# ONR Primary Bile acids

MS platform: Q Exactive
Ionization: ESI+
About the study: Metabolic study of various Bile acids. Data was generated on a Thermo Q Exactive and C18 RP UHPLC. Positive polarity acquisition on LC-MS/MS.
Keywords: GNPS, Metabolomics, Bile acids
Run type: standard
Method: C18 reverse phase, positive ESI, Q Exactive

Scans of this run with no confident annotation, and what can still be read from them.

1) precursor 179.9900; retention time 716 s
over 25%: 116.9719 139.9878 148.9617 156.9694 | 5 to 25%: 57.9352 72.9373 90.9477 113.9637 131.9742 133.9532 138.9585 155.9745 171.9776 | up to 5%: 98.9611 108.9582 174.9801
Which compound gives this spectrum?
Likely inorganic or metal-containing ion.

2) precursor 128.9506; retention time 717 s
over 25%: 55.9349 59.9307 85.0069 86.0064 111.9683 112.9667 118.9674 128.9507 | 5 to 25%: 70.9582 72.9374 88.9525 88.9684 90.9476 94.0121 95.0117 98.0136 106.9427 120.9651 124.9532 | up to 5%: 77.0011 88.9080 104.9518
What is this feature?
Likely inorganic or metal-containing ion.

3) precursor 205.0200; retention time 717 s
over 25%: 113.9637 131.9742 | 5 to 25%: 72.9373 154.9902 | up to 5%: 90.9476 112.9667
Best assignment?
Likely inorganic or metal-containing ion.

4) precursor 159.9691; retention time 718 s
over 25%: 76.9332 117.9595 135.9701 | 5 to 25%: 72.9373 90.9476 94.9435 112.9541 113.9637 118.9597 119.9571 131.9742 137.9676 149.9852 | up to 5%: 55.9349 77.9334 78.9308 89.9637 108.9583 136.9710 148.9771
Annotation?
Likely inorganic or metal-containing ion.

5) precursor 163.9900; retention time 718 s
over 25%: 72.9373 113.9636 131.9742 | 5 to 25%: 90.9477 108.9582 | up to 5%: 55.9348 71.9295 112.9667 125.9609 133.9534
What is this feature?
Likely inorganic or metal-containing ion.

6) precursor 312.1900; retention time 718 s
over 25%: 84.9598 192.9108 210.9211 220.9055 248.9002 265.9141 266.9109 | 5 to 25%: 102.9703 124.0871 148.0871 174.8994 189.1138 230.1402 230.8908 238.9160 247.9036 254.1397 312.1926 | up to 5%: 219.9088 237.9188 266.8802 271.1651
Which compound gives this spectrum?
Not annotated.

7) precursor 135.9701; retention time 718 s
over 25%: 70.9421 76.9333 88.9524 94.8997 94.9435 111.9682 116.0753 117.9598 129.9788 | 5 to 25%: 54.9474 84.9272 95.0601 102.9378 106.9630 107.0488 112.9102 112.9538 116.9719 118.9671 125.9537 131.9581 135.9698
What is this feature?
Likely inorganic or metal-containing ion.

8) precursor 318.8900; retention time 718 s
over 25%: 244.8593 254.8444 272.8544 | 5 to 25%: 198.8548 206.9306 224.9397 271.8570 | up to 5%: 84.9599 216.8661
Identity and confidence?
Likely inorganic or metal-containing ion.
